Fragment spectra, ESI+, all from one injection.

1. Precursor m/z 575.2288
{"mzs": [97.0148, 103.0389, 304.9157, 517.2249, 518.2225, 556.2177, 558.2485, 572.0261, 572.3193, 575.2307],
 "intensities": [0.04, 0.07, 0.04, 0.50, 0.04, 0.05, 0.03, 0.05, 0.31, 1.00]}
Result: Small ions: 103.0389 C4H7O3+. It comes off at 183 s.

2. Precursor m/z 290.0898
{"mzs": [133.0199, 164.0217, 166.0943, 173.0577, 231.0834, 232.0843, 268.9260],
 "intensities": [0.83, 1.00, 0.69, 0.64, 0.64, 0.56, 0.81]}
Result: Best ion formula, uncertain: C15H13N3NaO2+. This ion alone may not settle the call. It comes off at 138 s.

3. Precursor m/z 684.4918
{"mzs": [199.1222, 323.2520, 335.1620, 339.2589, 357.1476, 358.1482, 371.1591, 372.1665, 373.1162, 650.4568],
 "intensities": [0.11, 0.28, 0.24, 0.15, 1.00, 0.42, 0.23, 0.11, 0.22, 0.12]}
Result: No confident match or formula. It comes off at 327 s.

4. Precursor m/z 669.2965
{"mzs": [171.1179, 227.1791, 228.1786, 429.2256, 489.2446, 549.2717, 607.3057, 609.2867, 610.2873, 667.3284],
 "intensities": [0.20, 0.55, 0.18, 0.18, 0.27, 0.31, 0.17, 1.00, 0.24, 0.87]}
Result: Unassigned. It comes off at 350 s.

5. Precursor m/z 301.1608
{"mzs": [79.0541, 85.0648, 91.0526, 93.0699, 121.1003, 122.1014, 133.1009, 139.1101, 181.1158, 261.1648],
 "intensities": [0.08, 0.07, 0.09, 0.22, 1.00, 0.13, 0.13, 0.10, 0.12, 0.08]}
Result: Small ions: 133.1009 C10H13+, 121.1003 C9H13+, 93.0699 C7H9+, 79.0541 C6H7+. It comes off at 284 s.

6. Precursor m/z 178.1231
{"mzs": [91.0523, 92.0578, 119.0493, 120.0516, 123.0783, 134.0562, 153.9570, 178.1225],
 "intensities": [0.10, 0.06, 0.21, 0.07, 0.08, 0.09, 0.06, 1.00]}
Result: Best ion formula, uncertain: C11H16NO+. It comes off at 426 s.

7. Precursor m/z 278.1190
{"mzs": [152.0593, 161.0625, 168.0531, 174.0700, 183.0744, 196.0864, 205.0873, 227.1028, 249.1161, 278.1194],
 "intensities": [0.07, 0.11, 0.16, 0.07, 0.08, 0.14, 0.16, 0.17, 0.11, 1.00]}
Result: No annotation. It comes off at 181 s.

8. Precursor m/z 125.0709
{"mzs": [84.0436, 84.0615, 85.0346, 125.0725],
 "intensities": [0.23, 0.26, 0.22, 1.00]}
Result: Best ion formula, uncertain: C6H9N2O+. It comes off at 426 s.

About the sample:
Organism: Homo sapiens
MS platform: maXis impact HD
Preparation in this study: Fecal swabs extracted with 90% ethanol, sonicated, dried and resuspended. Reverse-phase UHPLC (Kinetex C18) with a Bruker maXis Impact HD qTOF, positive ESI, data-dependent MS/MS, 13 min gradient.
Extract: 90% ethanol-water
Material: stool (fecal swab)
Method: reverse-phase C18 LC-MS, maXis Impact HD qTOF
Data set: American Gut Phase 1 - Metabolomics
